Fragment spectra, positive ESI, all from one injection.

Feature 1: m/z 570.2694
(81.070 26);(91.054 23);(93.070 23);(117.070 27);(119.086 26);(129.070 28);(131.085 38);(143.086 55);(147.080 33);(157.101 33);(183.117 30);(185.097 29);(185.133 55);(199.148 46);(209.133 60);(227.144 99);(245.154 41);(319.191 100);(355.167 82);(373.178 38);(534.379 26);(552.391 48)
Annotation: Fragments with one fitting formula: 157.101 C12H13+, 147.080 C10H11O+, 143.086 C11H11+, 131.085 C10H11+, 129.070 C10H9+, 119.086 C9H11+, 117.070 C9H9+, 93.070 C7H9+, 91.054 C7H7+, 81.070 C6H9+. Possible markers: 91.054 (benzyl or tropylium). No confident formula. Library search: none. Elutes at 6.7 min.

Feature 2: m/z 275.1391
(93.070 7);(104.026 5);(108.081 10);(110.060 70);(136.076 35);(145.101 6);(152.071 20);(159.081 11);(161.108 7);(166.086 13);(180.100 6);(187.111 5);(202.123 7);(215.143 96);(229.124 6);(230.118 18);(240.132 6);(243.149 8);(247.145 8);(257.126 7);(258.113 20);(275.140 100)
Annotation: The ion is C15H19N2O3+. Elutes at 5.3 min.
Annotated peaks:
  m/z 93.070 C7H9+
  m/z 108.081 C7H10N+
  m/z 110.060 C6H8NO+
  m/z 136.076 C8H10NO+
  m/z 152.071 C8H10NO2+
  m/z 159.081 C11H11O+
  m/z 161.108 C10H13N2+
  m/z 166.086 C9H12NO2+
  m/z 187.111 C13H15O+ loss of C2H4N2O2
  m/z 202.123 C13H16NO+ loss of C2H3NO2
  m/z 230.118 C14H16NO2+ loss of CH3NO
  m/z 247.145 C14H19N2O2+ loss of CO
  m/z 258.113 C15H16NO3+ loss of NH3
  m/z 275.140 precursor

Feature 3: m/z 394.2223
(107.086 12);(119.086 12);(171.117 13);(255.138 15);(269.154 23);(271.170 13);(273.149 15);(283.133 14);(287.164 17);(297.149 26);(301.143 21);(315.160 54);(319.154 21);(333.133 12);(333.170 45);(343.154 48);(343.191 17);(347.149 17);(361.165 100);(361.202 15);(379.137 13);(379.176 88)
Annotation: Tentative composition C21H32NO6+. Elutes at 6.5 min.

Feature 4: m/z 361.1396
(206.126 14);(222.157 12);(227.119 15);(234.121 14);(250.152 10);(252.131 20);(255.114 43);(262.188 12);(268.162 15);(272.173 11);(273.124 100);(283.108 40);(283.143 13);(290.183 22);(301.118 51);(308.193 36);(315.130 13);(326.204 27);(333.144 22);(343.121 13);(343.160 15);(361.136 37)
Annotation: Ion C18H21N2O6+, likely [M+H]+ of C18H20N2O6; structure open. Elutes at 5.3 min.

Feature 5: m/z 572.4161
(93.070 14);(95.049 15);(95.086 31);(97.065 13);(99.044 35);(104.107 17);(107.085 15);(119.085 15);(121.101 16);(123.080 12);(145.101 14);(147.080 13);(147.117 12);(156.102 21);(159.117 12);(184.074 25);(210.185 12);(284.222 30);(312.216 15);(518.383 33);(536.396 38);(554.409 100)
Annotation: Ion C31H58NO8+, likely [M+H]+ of C31H57NO8; structure open. Elutes at 6.7 min.
Annotated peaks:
  m/z 93.070 C7H9+
  m/z 95.049 C6H7O+
  m/z 95.086 C7H11+
  m/z 97.065 C6H9O+
  m/z 99.044 C5H7O2+
  m/z 104.107 C5H14NO+
  m/z 107.085 C8H11+
  m/z 119.085 C9H11+
  m/z 123.080 C8H11O+
  m/z 147.080 C10H11O+
  m/z 147.117 C11H15+
  m/z 156.102 C8H14NO2+
  m/z 159.117 C12H15+
  m/z 184.074 C9H12O4+•
  m/z 210.185 C13H24NO+
  m/z 284.222 C16H30NO3+
  m/z 518.383 C31H52NO5+ loss of 3 H2O
  m/z 536.396 C31H54NO6+ loss of 2 H2O

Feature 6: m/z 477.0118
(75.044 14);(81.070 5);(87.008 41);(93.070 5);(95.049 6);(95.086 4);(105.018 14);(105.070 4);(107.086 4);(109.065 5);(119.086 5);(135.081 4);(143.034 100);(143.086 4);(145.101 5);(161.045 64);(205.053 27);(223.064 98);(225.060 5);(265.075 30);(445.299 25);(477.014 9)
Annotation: Fragments with one fitting formula: 161.045 C6H9O5+, 143.034 C6H7O4+, 119.086 C9H11+, 105.018 C3H5O4+, 95.049 C6H7O+, 93.070 C7H9+, 87.008 C3H3O3+, 75.044 C3H7O2+. No confident formula. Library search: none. Elutes at 7.0 min.

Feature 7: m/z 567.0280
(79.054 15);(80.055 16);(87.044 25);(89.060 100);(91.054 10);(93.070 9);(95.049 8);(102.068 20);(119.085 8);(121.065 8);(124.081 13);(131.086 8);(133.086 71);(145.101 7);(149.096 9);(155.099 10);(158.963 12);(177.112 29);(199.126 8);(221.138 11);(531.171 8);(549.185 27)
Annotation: Fragments with one fitting formula: 149.096 C10H13O+, 131.086 C10H11+, 121.065 C8H9O+, 119.085 C9H11+, 95.049 C6H7O+, 93.070 C7H9+, 91.054 C7H7+, 89.060 C4H9O2+, 87.044 C4H7O2+, 79.054 C6H7+. Possible markers: 89.060 (polyethylene glycol unit). No confident formula. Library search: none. Elutes at 6.2 min.

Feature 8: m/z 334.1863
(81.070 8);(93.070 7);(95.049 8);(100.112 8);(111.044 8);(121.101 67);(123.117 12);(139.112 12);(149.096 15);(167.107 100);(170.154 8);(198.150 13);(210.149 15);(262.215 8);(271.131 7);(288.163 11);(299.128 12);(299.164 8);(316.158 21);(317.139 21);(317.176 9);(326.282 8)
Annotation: Ion C15H28NO7+, likely [M+NH4]+ of C15H24O7; structure open. Elutes at 6.1 min.
Annotated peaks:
  m/z 81.070 C6H9+
  m/z 93.070 C7H9+
  m/z 95.049 C6H7O+
  m/z 111.044 C6H7O2+
  m/z 123.117 C9H15+
  m/z 139.112 C9H15O+
  m/z 149.096 C10H13O+
  m/z 167.107 C10H15O2+
  m/z 170.154 C10H20NO+
  m/z 198.150 C11H20NO2+
  m/z 210.149 C12H20NO2+

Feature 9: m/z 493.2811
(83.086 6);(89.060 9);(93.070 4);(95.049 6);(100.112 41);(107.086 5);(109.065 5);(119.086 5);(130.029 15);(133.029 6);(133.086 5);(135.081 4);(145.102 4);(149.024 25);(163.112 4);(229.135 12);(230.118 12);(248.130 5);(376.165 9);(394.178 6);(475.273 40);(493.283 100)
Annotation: Fragments with one fitting formula: 135.081 C9H11O+, 119.086 C9H11+, 109.065 C7H9O+, 107.086 C8H11+, 100.112 C6H14N+, 95.049 C6H7O+, 93.070 C7H9+, 89.060 C4H9O2+, 83.086 C6H11+. Possible markers: 89.060 (polyethylene glycol unit). No confident formula. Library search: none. Elutes at 6.6 min.

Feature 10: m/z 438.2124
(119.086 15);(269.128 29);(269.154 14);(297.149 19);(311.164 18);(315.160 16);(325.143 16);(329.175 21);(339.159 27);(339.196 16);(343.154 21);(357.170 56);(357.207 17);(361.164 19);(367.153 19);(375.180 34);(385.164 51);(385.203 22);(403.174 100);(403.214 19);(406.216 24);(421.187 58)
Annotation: Ion C22H32NO8+, likely [M+NH4]+ of C22H28O8; structure open. Elutes at 6.3 min.
Annotated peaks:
  m/z 119.086 C9H11+
  m/z 269.154 C18H21O2+
  m/z 297.149 C19H21O3+
  m/z 311.164 C20H23O3+
  m/z 315.160 C19H23O4+
  m/z 325.143 C20H21O4+
  m/z 329.175 C20H25O4+
  m/z 339.159 C21H23O4+ loss of CH9NO4
  m/z 343.154 C20H23O5+ loss of C2H9NO3
  m/z 357.170 C21H25O5+ loss of CH7NO3
  m/z 361.164 C20H25O6+ loss of C2H7NO2
  m/z 375.180 C21H27O6+ loss of CH5NO2
  m/z 385.164 C22H25O6+ loss of 2 H2O + NH3
  m/z 421.187 C22H29O8+ loss of NH3

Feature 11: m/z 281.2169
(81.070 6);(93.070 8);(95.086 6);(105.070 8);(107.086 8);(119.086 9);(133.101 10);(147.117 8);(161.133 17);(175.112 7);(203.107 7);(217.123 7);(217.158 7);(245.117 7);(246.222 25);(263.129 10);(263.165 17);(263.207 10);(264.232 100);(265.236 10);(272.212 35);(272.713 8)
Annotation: Fragments with one fitting formula: 81.070 C6H9+. No confident formula. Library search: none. Elutes at 5.2 min.

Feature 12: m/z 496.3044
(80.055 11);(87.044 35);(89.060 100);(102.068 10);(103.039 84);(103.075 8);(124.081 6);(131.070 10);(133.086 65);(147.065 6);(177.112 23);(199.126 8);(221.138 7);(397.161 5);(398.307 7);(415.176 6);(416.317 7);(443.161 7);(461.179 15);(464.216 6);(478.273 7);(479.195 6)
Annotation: Tentative composition C23H47NO8P+. The call may need more than this one scan. Elutes at 5.4 min.
Annotated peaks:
  m/z 87.044 C4H7O2+
  m/z 89.060 C4H9O2+
  m/z 103.039 C4H7O3+
  m/z 103.075 C5H11O2+
  m/z 131.070 C6H11O3+
  m/z 147.065 C6H11O4+
  m/z 177.112 C8H17O4+
  m/z 221.138 C10H21O5+

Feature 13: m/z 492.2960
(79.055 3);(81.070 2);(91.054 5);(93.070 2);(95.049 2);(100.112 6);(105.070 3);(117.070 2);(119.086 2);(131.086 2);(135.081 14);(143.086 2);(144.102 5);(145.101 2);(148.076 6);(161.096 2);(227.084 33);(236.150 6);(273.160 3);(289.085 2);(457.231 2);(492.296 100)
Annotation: Tentative composition C27H42NO7+. Elutes at 7.4 min.
Annotated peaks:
  m/z 79.055 C6H7+
  m/z 81.070 C6H9+
  m/z 91.054 C7H7+
  m/z 93.070 C7H9+
  m/z 95.049 C6H7O+
  m/z 100.112 C6H14N+
  m/z 105.070 C8H9+
  m/z 117.070 C9H9+
  m/z 119.086 C9H11+
  m/z 131.086 C10H11+
  m/z 135.081 C9H11O+
  m/z 143.086 C11H11+
  m/z 144.102 C7H14NO2+
  m/z 148.076 C9H10NO+
  m/z 161.096 C11H13O+
  m/z 236.150 C10H22NO5+
  m/z 492.296 precursor

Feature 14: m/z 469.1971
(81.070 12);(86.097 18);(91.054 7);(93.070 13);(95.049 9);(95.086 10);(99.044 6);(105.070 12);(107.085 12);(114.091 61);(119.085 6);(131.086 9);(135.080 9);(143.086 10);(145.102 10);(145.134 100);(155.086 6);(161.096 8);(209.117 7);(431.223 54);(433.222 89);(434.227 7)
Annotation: Losses from the precursor: HCl to 433.222. Ranked ion formulas (unconfirmed): C23H29ClF3N4O+ (score 0.58, explains 85%); C21H26ClN10O+ (score 0.17, explains 85%). The first would be C23H28ClF3N4O as [M+H]+. Under C23H29ClF3N4O+: assigned ions: 433.222 C23H28F3N4O+, 209.117 C7H18ClN4O+, 161.096 C11H13O+, 155.086 C12H11+, 145.134 C7H17N2O+, 143.086 C11H11+, 135.080 C9H11O+, 131.086 C10H11+, 119.085 C9H11+, 114.091 C6H12NO+, 107.085 C8H11+, 105.070 C8H9+, 95.086 C7H11+, 95.049 C6H7O+, 93.070 C7H9+, 86.097 C5H12N+, 81.070 C6H9+. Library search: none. Elutes at 7.3 min.

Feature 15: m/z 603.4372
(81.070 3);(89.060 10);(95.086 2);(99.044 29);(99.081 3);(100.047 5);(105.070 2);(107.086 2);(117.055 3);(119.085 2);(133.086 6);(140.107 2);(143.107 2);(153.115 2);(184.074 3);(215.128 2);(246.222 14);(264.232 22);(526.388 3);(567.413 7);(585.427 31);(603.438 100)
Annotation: Ion C35H59N2O6+, likely [M+H]+ of C35H58N2O6; structure open. Elutes at 6.6 min.
Annotated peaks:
  m/z 81.070 C6H9+
  m/z 95.086 C7H11+
  m/z 99.044 C5H7O2+
  m/z 99.081 C6H11O+
  m/z 105.070 C8H9+
  m/z 107.086 C8H11+
  m/z 117.055 C5H9O3+
  m/z 119.085 C9H11+
  m/z 140.107 C8H14NO+
  m/z 143.107 C8H15O2+
  m/z 215.128 C11H19O4+
  m/z 246.222 C17H28N+
  m/z 264.232 C17H30NO+
  m/z 585.427 C35H57N2O5+ loss of H2O
  m/z 603.438 precursor

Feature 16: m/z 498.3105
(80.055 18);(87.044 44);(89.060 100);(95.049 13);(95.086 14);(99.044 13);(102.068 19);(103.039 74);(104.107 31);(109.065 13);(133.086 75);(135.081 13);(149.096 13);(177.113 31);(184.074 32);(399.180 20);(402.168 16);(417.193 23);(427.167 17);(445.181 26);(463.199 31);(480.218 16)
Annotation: Fragments with one fitting formula: 149.096 C10H13O+, 135.081 C9H11O+, 109.065 C7H9O+, 104.107 C5H14NO+, 103.039 C4H7O3+, 99.044 C5H7O2+, 95.086 C7H11+, 95.049 C6H7O+, 89.060 C4H9O2+, 87.044 C4H7O2+. Possible markers: 104.107 (choline), 89.060 (polyethylene glycol unit). Ranked ion formulas (unconfirmed): C23H50NO6P2+ (score 0.12, explains 66%). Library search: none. Elutes at 6.1 min.

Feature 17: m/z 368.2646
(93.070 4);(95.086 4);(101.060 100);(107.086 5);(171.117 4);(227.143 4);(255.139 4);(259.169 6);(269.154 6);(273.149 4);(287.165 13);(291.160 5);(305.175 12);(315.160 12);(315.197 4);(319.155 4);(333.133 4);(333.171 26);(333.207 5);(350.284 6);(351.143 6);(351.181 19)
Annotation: Ion C17H38NO7+, likely [M+NH4]+ of C17H34O7; structure open. Elutes at 7.1 min.
Annotated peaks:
  m/z 93.070 C7H9+
  m/z 95.086 C7H11+
  m/z 101.060 C5H9O2+
  m/z 107.086 C8H11+

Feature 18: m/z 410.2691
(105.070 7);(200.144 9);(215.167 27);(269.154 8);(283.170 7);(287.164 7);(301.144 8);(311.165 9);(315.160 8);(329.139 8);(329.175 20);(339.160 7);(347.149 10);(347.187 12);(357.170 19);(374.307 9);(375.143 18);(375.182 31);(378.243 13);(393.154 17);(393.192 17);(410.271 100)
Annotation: Ion C26H36NO3+, likely [M+H]+ of C26H35NO3; structure open. Elutes at 6.5 min.

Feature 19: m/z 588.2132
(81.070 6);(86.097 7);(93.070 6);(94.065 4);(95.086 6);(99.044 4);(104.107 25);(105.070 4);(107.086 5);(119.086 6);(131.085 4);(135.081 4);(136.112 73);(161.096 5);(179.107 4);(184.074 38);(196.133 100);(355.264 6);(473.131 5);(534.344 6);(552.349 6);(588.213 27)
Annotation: Fragments with one fitting formula: 136.112 C9H14N+, 119.086 C9H11+, 104.107 C5H14NO+, 95.086 C7H11+, 93.070 C7H9+, 86.097 C5H12N+, 81.070 C6H9+. Possible markers: 104.107 (choline). No confident formula. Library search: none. Elutes at 7.4 min.

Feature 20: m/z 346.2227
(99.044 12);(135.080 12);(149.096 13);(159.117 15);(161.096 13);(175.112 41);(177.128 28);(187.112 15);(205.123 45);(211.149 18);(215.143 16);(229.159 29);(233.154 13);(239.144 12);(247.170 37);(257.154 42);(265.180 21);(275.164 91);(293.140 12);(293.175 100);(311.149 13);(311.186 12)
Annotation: Ion C17H32NO6+, likely [M+NH4]+ of C17H28O6; structure open. Elutes at 6.1 min.
Annotated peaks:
  m/z 99.044 C5H7O2+
  m/z 135.080 C9H11O+
  m/z 149.096 C10H13O+
  m/z 159.117 C12H15+
  m/z 161.096 C11H13O+
  m/z 175.112 C12H15O+
  m/z 177.128 C12H17O+
  m/z 187.112 C13H15O+
  m/z 211.149 C16H19+
  m/z 215.143 C15H19O+
  m/z 229.159 C16H21O+
  m/z 233.154 C15H21O2+
  m/z 247.170 C16H23O2+ loss of CH9NO4
  m/z 257.154 C17H21O2+ loss of H11NO4
  m/z 265.180 C16H25O3+ loss of CH7NO3
  m/z 275.164 C17H23O3+ loss of H9NO3
  m/z 293.175 C17H25O4+ loss of 2 H2O + NH3
  m/z 311.186 C17H27O5+ loss of H2O + NH3

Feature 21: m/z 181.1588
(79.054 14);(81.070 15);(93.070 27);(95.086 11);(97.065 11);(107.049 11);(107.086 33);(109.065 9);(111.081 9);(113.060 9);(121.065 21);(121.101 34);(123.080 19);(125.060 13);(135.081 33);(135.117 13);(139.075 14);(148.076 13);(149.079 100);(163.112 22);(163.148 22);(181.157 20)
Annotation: The ion is C12H21O+. Elutes at 6.6 min.

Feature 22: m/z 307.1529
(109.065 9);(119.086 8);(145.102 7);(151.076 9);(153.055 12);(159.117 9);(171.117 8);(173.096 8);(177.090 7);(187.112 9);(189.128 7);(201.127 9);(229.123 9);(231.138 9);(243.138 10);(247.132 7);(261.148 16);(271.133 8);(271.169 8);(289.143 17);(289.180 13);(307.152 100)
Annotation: Ion C15H24NaO5+, likely [M+Na]+ of C15H24O5; structure open. Another ion of the same compound would help confirm this. Elutes at 6.2 min.
Annotated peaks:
  m/z 109.065 C7H9O+
  m/z 119.086 C9H11+
  m/z 151.076 C9H11O2+
  m/z 153.055 C8H9O3+
  m/z 159.117 C12H15+
  m/z 171.117 C13H15+
  m/z 173.096 C12H13O+
  m/z 177.090 C9H14NaO2+
  m/z 187.112 C13H15O+
  m/z 189.128 C13H17O+
  m/z 201.127 C14H17O+
  m/z 229.123 C15H17O2+ loss of H7NaO3
  m/z 231.138 C15H19O2+ loss of H5NaO3
  m/z 307.152 precursor

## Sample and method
Source given for the study: Ocean Environmental Samples
Instrument: Q Exactive
Study design: Ocean environmental samples from a CCE P2107 cruise were analysed by LC-MS on a Q Exactive, with domoic acid and related toxin standards.
This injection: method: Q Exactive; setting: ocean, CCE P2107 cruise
Study: 220420 CCEP2107JA EnvMetabOrbi
MassIVE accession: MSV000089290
